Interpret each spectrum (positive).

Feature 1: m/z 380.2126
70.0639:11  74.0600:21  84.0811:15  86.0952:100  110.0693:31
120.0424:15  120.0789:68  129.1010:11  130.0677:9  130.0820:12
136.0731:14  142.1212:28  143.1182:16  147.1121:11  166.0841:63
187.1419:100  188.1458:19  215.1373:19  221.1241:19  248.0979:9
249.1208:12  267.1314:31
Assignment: Low-mass fragments fit 143.1182 C7H15N2O+, 86.0952 C5H12N+, 84.0811 C5H10N+, 74.0600 C3H8NO+, 70.0639 C4H8N+. Commonly read as 86.0952 (leucine or isoleucine immonium), 84.0811 (lysine or pipecolate immonium), though other structures fit. tR 3.6 min.

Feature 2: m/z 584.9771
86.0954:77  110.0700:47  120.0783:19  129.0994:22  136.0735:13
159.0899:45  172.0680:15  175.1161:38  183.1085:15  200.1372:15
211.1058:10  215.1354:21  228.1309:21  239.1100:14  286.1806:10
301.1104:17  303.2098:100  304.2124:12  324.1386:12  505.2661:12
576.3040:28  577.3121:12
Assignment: Low-mass fragments fit 86.0954 C5H12N+. Commonly read as 86.0954 (leucine or isoleucine immonium), though other structures fit. tR 3.6 min.

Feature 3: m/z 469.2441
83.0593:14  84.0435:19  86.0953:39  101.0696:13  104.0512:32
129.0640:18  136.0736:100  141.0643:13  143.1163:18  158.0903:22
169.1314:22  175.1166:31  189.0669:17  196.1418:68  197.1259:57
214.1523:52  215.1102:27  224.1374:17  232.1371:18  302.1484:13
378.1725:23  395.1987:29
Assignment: Low-mass fragments fit 101.0696 C4H9N2O+, 86.0953 C5H12N+. Commonly read as 86.0953 (leucine or isoleucine immonium), though other structures fit. tR 3.5 min.

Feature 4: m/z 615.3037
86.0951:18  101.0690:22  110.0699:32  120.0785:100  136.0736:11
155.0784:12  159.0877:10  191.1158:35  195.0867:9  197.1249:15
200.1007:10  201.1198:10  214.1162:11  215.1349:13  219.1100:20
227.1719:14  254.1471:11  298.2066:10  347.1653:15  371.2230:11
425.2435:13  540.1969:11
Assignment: Low-mass fragments fit 86.0951 C5H12N+. Commonly read as 86.0951 (leucine or isoleucine immonium), though other structures fit. tR 3.6 min.

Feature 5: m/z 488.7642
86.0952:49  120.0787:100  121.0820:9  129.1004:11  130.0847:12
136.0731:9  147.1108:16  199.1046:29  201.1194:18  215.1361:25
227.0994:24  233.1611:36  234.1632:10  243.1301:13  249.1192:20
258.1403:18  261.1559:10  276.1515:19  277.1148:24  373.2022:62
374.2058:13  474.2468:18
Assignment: Low-mass fragments fit 86.0952 C5H12N+. Commonly read as 86.0952 (leucine or isoleucine immonium), though other structures fit. tR 3.6 min.

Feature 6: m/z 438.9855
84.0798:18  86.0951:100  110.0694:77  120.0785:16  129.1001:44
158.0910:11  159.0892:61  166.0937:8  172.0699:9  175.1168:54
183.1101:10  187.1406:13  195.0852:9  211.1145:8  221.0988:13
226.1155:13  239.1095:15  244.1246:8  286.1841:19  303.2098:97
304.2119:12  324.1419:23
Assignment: Low-mass fragments fit 172.0699 C6H10N3O3+, 86.0951 C5H12N+, 84.0798 C5H10N+. Commonly read as 86.0951 (leucine or isoleucine immonium), 84.0798 (lysine or pipecolate immonium), though other structures fit. tR 3.6 min.

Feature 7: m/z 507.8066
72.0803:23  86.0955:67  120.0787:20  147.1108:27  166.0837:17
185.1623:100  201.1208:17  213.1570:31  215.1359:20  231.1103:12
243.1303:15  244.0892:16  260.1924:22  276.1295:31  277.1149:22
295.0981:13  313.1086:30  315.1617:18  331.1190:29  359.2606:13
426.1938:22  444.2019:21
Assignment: Low-mass fragments fit 86.0955 C5H12N+, 72.0803 C4H10N+. Commonly read as 86.0955 (leucine or isoleucine immonium), though other structures fit. tR 3.6 min.

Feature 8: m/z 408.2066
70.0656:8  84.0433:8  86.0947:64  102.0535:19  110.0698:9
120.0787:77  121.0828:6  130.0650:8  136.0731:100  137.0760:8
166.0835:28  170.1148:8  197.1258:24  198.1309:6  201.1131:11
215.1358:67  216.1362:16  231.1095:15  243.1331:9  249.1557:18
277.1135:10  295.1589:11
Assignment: Low-mass fragments fit 130.0650 C9H8N+, 102.0535 C4H8NO2+, 70.0656 C4H8N+. tR 3.7 min.

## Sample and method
Organism: Mus musculus
Mass spectrometer: maXis
Preparation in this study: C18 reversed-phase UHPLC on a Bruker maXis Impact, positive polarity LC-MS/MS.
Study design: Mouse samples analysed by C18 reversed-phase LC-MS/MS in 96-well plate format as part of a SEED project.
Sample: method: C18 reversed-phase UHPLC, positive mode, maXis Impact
Study: SEED - select analysis files
